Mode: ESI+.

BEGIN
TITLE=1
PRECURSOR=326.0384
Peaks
233.0387;100
279.9984;87 C9H6N5O2S2+
246.0461;72 C10H8N5OS+
261.0336;62 C10H7N5O2S+•
308.0291;55 C11H10N5O2S2+
162.0577;52
295.0214;44 C10H9N5O2S2+•
326.0403;44 C11H12N5O3S2+ (precursor)
260.0245;32 C10H6N5O2S+
264.0032;28 C9H6N5OS2+
232.0314;26 C9H6N5OS+
265.0109;21
282.0316;18
279.0269;18 C10H9N5OS2+•
234.0403;17
262.0394;17
280.1682;14
281.0011;11
281.9961;11
238.0421;10 C8H8N5O2S+
247.0488;10
110.0759;10
252.0010;9 C8H6N5OS2+
136.0807;9
252.0461;8 C10H10N3O3S+
276.0036;8 C10H6N5OS2+
256.0528;8 C8H10N5O3S+
220.0311;8 C8H6N5OS+
185.1302;7
116.0747;7
300.0141;6
241.1543;6
213.1270;6
86.1012;6
188.0168;6
263.0086;6 C10H7N4OS2+
END
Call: [M+H]+ of C11H11N5O3S2, probably Urothion, CSc1c(C(O)CO)sc2nc3nc(N)[nH]c(=O)c3nc12. Retention 2.7 min.
Possible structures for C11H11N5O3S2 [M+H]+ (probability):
- 79% Urothion, CSc1c(C(O)CO)sc2nc3nc(N)[nH]c(=O)c3nc12
- 21% other

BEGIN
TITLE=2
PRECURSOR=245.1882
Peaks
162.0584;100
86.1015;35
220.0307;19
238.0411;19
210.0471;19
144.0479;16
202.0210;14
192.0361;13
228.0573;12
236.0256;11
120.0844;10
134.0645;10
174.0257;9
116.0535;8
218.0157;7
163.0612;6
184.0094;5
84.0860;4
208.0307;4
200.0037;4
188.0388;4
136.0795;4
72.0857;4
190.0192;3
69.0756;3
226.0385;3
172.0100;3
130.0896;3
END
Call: Ion formula probably C12H25N2O3+. A better scan would help confirm this. Some main peaks are unassigned, so the spectrum may be mixed. Retention 2.7 min.

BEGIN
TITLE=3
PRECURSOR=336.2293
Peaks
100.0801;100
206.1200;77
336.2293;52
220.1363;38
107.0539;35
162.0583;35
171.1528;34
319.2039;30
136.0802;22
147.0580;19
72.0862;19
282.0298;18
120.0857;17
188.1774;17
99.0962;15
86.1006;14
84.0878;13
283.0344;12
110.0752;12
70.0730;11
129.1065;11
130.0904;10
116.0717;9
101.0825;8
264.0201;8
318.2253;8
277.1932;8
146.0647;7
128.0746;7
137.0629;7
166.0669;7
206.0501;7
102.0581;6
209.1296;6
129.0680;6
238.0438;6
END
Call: The ion is C18H30N3O3+. A better scan would help confirm this. Some main peaks are unassigned, so the spectrum may be mixed. Retention 2.8 min.

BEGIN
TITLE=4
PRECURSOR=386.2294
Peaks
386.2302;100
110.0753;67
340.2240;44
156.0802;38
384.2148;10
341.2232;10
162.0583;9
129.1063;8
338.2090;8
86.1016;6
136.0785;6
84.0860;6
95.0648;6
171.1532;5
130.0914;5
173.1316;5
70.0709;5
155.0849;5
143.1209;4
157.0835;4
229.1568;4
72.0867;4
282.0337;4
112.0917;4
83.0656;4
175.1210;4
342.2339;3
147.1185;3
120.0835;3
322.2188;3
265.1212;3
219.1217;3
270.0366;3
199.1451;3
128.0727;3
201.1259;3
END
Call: Ion formula probably C18H32N3O6+. A better scan would help confirm this. Retention 2.8 min.

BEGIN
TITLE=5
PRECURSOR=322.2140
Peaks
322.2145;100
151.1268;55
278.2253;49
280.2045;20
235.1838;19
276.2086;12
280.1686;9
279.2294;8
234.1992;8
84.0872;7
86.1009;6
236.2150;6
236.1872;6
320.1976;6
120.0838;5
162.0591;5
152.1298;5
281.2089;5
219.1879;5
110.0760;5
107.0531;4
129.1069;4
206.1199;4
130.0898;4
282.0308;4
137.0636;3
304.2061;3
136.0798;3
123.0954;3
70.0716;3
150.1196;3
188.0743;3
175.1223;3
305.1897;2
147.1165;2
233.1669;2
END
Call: Neutral losses: C2H2O to 280.2045, C3H6 to 280.1686, CO2 to 278.2253, CH2O2 to 276.2086. Ranked ion formulas (unconfirmed): C15H33NO4P+, score 0.09. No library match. Retention 2.8 min.

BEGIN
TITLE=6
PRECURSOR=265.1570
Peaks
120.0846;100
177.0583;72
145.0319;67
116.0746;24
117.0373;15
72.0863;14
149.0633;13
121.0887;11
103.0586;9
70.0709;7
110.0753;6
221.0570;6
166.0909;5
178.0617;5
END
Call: Ion C14H21N2O3+, likely [M+H]+ of C14H20N2O3; structure open. Some main peaks are unassigned, so the spectrum may be mixed. Retention 2.8 min.

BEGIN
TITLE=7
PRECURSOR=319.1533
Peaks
277.1319;100 C13H17N4O3+
259.1213;33 C13H15N4O2+
302.1272;32 C14H16N5O3+
151.1264;27
231.0797;27 C12H11N2O3+
278.2246;25
284.1158;19 C14H14N5O2+
319.1513;14 C14H19N6O3+ (precursor)
235.1830;12
278.1334;12
276.2093;10
280.2059;9
233.1437;8
132.0479;7
120.0845;6
150.0575;5
303.1303;5
151.0655;4
86.1016;4
232.0795;4
187.0912;4
110.0752;4
140.0862;4
257.1059;3
173.1298;3
70.0709;3
234.1987;3
END
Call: Ion formula probably C14H19N6O3+. A better scan would help confirm this. Retention 2.8 min.

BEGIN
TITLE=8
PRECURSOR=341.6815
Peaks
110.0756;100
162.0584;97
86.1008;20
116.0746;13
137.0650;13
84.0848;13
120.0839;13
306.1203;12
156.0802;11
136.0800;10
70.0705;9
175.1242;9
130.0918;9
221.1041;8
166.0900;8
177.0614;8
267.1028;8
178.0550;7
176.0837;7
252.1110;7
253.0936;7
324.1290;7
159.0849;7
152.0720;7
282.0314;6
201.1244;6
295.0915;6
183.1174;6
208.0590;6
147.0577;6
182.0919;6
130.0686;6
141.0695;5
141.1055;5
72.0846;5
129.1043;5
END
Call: No formula scored well. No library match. Retention 2.9 min.

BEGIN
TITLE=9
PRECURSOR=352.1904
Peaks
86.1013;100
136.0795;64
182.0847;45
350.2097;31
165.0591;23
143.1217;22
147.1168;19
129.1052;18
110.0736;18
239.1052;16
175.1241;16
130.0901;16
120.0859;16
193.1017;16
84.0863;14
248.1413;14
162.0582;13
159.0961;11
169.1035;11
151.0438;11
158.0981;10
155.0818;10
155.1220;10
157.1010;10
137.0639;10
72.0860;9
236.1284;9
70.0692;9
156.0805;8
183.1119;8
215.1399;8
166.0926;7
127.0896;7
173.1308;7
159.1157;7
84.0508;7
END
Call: The ion is C17H26N3O5+. A better scan would help confirm this. Some main peaks are unassigned, so the spectrum may be mixed. Retention 2.9 min.

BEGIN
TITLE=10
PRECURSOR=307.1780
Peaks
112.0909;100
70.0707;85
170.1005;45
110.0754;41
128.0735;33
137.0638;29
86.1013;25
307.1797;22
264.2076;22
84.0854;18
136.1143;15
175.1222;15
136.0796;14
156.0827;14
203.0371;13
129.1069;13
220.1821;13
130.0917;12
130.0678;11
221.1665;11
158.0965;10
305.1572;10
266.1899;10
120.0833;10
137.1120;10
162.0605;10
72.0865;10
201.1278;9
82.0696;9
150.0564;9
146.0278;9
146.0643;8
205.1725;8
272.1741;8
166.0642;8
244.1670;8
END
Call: No formula scored well. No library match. Retention 2.9 min.

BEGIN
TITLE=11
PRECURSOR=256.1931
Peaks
256.1931;100 C14H26NO3+ (precursor)
238.1824;63 C14H24NO2+
220.1723;41 C14H22NO+
239.1858;8
221.1742;5
225.0562;5
108.0857;4
84.0866;3
120.0848;3
124.1151;3
110.0753;2
94.0697;2
110.1008;2
199.0762;2
107.0907;2
122.1015;2
109.0927;2
END
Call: Ion C14H26NO3+, likely [M+H]+ of C14H25NO3; structure open. A better scan would help confirm this. Retention 2.9 min.

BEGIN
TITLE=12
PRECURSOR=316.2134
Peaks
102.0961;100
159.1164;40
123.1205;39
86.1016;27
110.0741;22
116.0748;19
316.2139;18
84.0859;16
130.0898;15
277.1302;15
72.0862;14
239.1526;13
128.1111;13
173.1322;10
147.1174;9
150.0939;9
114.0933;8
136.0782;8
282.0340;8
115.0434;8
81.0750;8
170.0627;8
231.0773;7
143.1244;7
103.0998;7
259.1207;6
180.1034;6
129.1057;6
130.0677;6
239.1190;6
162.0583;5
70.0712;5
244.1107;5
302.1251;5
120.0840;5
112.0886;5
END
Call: The ion is C16H30NO5+. A better scan would help confirm this. Some main peaks are unassigned, so the spectrum may be mixed. Retention 2.9 min.

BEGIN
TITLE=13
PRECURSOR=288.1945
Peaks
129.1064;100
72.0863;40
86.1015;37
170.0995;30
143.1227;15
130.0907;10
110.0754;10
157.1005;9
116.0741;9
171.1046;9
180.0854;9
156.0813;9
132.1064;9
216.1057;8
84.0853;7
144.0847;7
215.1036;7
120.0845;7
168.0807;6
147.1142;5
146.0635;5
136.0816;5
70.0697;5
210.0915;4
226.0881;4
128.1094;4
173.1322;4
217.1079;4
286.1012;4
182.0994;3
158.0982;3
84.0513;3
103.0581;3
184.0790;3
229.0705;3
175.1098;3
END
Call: Ion C13H26N3O4+, likely [M+H]+ of C13H25N3O4; structure open. Some main peaks are unassigned, so the spectrum may be mixed. Retention 3.0 min.

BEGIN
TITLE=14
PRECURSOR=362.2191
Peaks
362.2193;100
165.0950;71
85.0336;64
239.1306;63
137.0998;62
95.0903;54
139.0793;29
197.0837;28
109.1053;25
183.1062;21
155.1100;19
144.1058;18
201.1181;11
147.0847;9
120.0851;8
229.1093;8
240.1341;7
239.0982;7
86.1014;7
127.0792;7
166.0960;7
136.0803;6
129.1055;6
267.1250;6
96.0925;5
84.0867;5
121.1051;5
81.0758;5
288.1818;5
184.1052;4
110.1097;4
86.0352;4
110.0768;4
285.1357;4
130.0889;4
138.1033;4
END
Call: Ion formula probably C17H32NO7+. Some main peaks are unassigned, so the spectrum may be mixed. Retention 3.0 min.

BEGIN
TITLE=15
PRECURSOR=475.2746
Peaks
187.1475;100
86.1013;59
216.1005;46 C8H14N3O4+
261.1471;42 C11H21N2O5+
244.0954;38 C9H14N3O5+
251.1135;35 C10H19O7+
215.1410;31 C10H19N2O3+
146.0630;31
201.1299;24 C14H17O+
147.1171;23 C11H15+
214.0518;22 C12H8NO3+
244.0587;21 C8H10N3O6+
288.1957;21
157.1013;19 C12H13+
266.0358;18
102.0591;18
110.0743;17
200.1405;16 C9H18N3O2+
188.1500;16
116.0741;16
217.0843;15 C8H13N2O5+
72.0868;15
192.0689;14 C13H8N2+•
185.0939;14 C8H13N2O3+
175.1221;14
189.1266;14 C11H15N3+•
285.1269;13
174.0612;13
70.0715;13
143.1228;13
132.1059;13
136.0800;13
223.1179;12
343.1665;12
84.0861;12
298.1385;12
END
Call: Ion C21H39N4O8+, likely [M+H]+ of C21H38N4O8; structure open. A better scan would help confirm this. Retention 3.0 min.

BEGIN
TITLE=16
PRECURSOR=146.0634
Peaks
128.0532;100 C6H10NS+
146.0634;35 C6H12NOS+ (precursor)
129.0504;30
91.0590;14 C4H11S+
117.0613;9
105.0487;8
118.0686;5 C5H12NS+
132.0479;4 C5H10NOS+
130.0467;4
101.0425;4
77.0434;4
END
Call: Ion C6H12NOS+, likely [M+H]+ of C6H11NOS; structure open. A better scan would help confirm this. Retention 3.1 min.

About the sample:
Organism or sample type: Mus musculus
Instrument: impact
Health: healthy
Method: LC-MS C18 positive ESI, maXis Impact
Time: day 10 post-infection
Treatment: uninfected control
Material: feces
Extract: 50% methanol
Infection phase: post
Latitude and longitude as deposited: 32.84 N, 117.26 W
